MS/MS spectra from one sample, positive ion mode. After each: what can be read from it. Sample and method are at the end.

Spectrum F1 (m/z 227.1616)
209.153=100 (C13H21O2+ (H2O lost)); 99.038=29; 191.143=21 (C13H19O+ (2 H2O lost)); 211.131=20 (C12H19O3+ (CH4 lost)); 151.105=19; 123.075=17; 127.107=11; 135.077=11; 225.126=9; 210.166=8; 216.123=8; 204.110=8; 111.075=7; 137.093=7
What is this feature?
The ion is C13H23O3+. A better scan would help confirm this. Confidence 0.93. Retention time: 3.5 min.

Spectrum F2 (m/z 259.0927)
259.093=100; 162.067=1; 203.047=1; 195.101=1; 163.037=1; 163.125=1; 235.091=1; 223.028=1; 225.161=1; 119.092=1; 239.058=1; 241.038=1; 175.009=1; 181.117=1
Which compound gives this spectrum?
Tentative composition C13H16NaO4+. A better scan would help confirm this. Retention time: 3.5 min.

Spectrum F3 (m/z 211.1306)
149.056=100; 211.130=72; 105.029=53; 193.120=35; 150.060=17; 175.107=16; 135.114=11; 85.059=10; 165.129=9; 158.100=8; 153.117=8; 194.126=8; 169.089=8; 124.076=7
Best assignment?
The ion is C12H19O3+. A better scan would help confirm this. Some main peaks are unassigned, so the spectrum may be mixed. Retention time: 3.6 min.

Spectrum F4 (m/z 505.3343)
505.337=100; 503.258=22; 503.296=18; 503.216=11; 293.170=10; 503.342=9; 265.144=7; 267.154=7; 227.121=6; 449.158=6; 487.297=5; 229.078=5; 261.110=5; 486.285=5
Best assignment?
Tentative composition C24H50NaO9+. Another ion of the same compound would help confirm this. Retention time: 3.6 min.

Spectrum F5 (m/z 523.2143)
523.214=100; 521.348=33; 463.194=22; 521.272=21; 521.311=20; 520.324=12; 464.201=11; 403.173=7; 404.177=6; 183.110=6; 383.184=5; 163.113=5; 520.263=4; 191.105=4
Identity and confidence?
Tentative composition C24H36NaO11+. A better scan would help confirm this. Retention time: 3.6 min.

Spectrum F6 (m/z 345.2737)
226.215=100 (C14H28NO+); 345.273=34 (C18H37N2O4+ (precursor)); 163.073=17; 227.222=11; 149.057=9; 179.068=9 (C10H11O3+); 105.028=6 (C2H5N2O3+); 164.078=5; 293.208=2; 299.270=2; 195.065=2; 189.106=2; 239.070=2; 281.206=2
What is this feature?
Likely CCCCCCCCCCCC(=O)NCCN(CCO)CC(=O)O or a close isomer (C18H36N2O4, [M+H]+). Confidence 0.74. Retention time: 3.6 min.
Possible structures for C18H36N2O4 [M+H]+ (probability): CCCCCCCCCCCC(=O)NCCN(CCO)CC(=O)O, p=74%; something else, p=26%

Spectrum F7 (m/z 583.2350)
583.236=100 (C26H40NaO13+ (precursor)); 523.215=19; 580.349=14; 581.336=12; 581.363=11; 524.220=10; 581.290=10; 201.125=7; 463.196=6; 283.128=4 (C16H20NaO3+); 464.193=4; 525.224=3; 143.083=2; 337.099=2 (C9H21O13+)
Which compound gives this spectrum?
Tentative composition C26H40NaO13+. A better scan would help confirm this. Confidence 0.76. Retention time: 3.6 min.

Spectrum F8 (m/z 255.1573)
195.134=100 (C10H20NaO2+ (C2H4O2 lost)); 255.158=37 (C12H24NaO4+ (precursor)); 239.159=15; 163.077=13; 237.147=13 (C12H22NaO3+ (H2O lost)); 82.984=12; 197.090=12; 149.128=11; 196.139=11; 249.047=11; 177.130=11; 239.026=10; 227.106=10; 194.159=9
Which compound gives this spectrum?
Tentative composition C12H24NaO4+. Confidence 0.61. Retention time: 3.6 min.

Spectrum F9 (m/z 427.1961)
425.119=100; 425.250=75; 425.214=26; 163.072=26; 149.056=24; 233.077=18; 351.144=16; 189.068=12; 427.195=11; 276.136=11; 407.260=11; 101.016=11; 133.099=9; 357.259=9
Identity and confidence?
Tentative composition C25H28N2NaO3+. Another ion of the same compound would help confirm this. Some main peaks are unassigned, so the spectrum may be mixed. Retention time: 3.6 min.

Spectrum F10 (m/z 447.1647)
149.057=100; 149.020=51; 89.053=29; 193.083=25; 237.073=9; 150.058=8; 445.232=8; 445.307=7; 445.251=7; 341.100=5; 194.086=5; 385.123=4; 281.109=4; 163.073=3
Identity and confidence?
Tentative composition C23H27O9+. A better scan would help confirm this. Some main peaks are unassigned, so the spectrum may be mixed. Retention time: 3.7 min.

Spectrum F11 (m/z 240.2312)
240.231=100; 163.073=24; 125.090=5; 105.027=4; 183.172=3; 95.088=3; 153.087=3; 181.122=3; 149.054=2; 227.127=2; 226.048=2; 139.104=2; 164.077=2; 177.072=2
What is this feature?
Tentative composition C15H30NO+. Possibly formed in the source. Retention time: 3.7 min.

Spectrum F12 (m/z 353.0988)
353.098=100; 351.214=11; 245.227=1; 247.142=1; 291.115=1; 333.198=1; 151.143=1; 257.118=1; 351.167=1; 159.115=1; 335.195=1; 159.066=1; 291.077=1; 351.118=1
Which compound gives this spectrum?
The ion is C18H18NaO6+. Another ion of the same compound would help confirm this. Retention time: 3.7 min.

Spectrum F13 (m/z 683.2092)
353.097=100; 365.136=38; 681.377=30; 354.106=28; 338.102=21; 366.139=18; 680.368=12; 680.411=11; 293.214=10; 337.100=9; 209.110=9; 161.092=8 (C9H14NaO+); 254.150=8; 353.206=8
Identity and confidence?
Tentative composition C36H36NaO12+. Confidence 0.57. Retention time: 3.7 min.

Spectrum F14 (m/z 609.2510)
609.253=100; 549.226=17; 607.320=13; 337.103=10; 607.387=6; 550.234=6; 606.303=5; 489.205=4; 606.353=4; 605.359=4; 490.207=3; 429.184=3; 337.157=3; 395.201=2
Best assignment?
Tentative composition C28H42NaO13+. Retention time: 3.7 min.

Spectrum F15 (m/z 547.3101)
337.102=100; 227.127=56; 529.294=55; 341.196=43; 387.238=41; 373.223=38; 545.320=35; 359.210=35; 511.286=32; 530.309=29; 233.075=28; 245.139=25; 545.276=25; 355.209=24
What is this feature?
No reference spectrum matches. Formula: undetermined. Neutral losses: H2O to 529.294, 2 H2O to 511.286. Retention time: 3.7 min.

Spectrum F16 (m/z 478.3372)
478.336=100 (C24H48NO8+ (precursor)); 316.281=63 (C18H38NO3+); 475.256=32; 476.272=19; 317.291=9; 355.210=8; 298.275=7 (C18H36NO2+); 460.311=6; 149.090=6; 163.070=6; 169.121=6 (C10H17O2+); 233.077=6; 245.133=5 (C19H17+); 309.171=5
What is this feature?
Tentatively the lipid HexCer 18:0;O2 (C24H47NO8, [M+H]+). Confidence 0.58. Retention time: 3.7 min.

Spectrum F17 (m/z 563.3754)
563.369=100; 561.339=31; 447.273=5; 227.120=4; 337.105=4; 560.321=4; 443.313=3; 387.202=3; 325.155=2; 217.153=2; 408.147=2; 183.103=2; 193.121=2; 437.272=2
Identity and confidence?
Tentative composition C27H56NaO10+. Another ion of the same compound would help confirm this. Retention time: 3.8 min.

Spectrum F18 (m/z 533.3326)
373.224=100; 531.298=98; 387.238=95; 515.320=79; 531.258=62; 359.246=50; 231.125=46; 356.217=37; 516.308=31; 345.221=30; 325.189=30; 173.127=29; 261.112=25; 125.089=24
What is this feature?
Tentative composition C27H49O10+. A better scan would help confirm this. Retention time: 3.8 min.

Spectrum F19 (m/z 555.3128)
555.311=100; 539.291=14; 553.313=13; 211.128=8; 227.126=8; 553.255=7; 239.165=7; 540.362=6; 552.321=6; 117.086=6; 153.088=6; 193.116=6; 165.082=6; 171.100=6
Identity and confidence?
Tentative composition C27H48NaO10+. Another ion of the same compound would help confirm this. Retention time: 3.8 min.

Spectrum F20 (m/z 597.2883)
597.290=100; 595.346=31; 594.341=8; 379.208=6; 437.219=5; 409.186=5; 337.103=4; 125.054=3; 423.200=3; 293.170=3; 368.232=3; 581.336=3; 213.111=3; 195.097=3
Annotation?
The ion is C28H46NaO12+. Another ion of the same compound would help confirm this. Retention time: 3.8 min.

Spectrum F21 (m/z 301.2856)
240.231=100 (C15H30NO+ (C2H7NO lost)); 301.282=44 (C17H37N2O2+ (precursor)); 241.234=17; 206.043=5; 270.080=5; 98.025=4; 298.177=4; 111.038=4; 125.094=4; 281.170=4; 145.081=4; 147.040=4; 249.092=4; 265.214=4
Best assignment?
Tentative composition C17H37N2O2+. Confidence 0.69. Retention time: 3.8 min.
Possible structures (probability): lauramidopropyl dimethylamine oxide, CCCCCCCCCCCC(=O)NCCC[N+](C)(C)[O-] as [M+H]+, p=30%; 3-(dodecanoylamino)propyl-hydroxy-dimethylazanium, CCCCCCCCCCCC(=O)NCCC[N+](C)(C)O as [M]+, p=6%; N-[3-(2-hydroxyethylamino)propyl]dodecanamide, CCCCCCCCCCCC(=O)NCCCNCCO as [M+H]+, p=5%; N-[3-(2-aminoethoxy)propyl]dodecanamide, CCCCCCCCCCCC(=O)NCCCOCCN as [M+H]+, p=4%; N-[2-(2-hydroxyethylamino)ethyl]tridecanamide, CCCCCCCCCCCCC(=O)NCCNCCO as [M+H]+, p=3%; something else, p=52%

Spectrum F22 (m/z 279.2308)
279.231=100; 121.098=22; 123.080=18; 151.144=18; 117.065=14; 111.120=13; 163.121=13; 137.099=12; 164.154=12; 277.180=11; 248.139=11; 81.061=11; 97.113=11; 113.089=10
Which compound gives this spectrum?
Tentative composition C18H31O2+. A better scan would help confirm this. Retention time: 3.8 min.

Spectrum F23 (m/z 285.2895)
285.287=100 (C17H37N2O+ (precursor)); 240.232=80 (C15H30NO+ (C2H7N lost)); 241.235=29; 267.198=9; 268.199=9; 247.297=8; 233.063=6; 202.168=6; 265.207=6; 221.149=5; 248.151=5; 263.013=5; 91.050=5; 151.015=5
Which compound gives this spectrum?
Ion C17H37N2O+, likely [M+H]+ of C17H36N2O; structure open. A better scan would help confirm this. Confidence 0.86. Retention time: 3.8 min.

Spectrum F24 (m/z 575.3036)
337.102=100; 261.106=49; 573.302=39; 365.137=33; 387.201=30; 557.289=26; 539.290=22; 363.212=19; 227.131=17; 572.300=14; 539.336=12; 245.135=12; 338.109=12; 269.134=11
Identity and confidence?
The ion is C28H47O12+. A better scan would help confirm this. Some main peaks are unassigned, so the spectrum may be mixed. Retention time: 3.8 min.

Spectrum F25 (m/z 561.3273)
543.315=100 (C28H47O10+ (H2O lost)); 373.221=73 (C19H33O7+); 401.215=63 (C20H33O8+); 525.308=45 (C28H45O9+ (2 H2O lost)); 387.238=44 (C20H35O7+); 227.127=43 (C12H19O4+); 561.335=32; 213.110=32 (C11H17O4+); 245.136=28 (C12H21O5+); 369.226=28 (C20H33O6+); 355.214=25; 415.234=24 (C21H35O8+); 544.320=23; 559.325=19
What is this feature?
Tentative composition C28H49O11+. Retention time: 3.8 min.

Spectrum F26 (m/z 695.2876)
695.289=100 (C32H48NaO15+ (precursor)); 635.264=9 (C30H44NaO13+ (C2H4O2 lost)); 636.271=5; 575.245=5; 693.309=5; 693.418=4; 692.364=4; 692.419=3; 693.372=3; 253.160=3 (C18H21O+); 515.232=2; 379.211=2; 395.184=2; 692.328=2
Which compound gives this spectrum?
Tentative composition C32H48NaO15+. Confidence 0.77. Retention time: 3.8 min.

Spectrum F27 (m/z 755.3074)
755.309=100 (C34H52NaO17+ (precursor)); 695.289=15; 696.291=6; 753.488=6; 635.275=5; 575.243=4 (C28H40NaO11+); 313.180=3 (C20H25O3+); 751.479=2; 753.346=2; 753.399=2; 395.181=2; 752.431=2; 636.265=1; 129.068=1
Annotation?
Tentative composition C34H52NaO17+. A better scan would help confirm this. Confidence 0.77. Retention time: 3.8 min.

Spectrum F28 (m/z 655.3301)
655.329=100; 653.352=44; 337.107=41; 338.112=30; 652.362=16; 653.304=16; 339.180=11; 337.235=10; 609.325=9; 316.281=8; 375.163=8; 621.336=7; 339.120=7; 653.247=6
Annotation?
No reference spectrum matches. Formula: undetermined. Neutral losses: H2S to 621.336, CH2O2 to 609.325. Retention time: 3.8 min.

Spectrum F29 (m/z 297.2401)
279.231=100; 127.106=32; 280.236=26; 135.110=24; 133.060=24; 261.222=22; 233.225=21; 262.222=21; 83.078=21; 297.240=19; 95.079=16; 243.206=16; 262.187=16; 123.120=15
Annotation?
Tentative composition C18H33O3+. Some main peaks are unassigned, so the spectrum may be mixed. Retention time: 3.9 min.

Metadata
Organism: Homo sapiens
Instrument: maXis
Clinical group: healthy
Material: skin
Title: DrugMetabolism
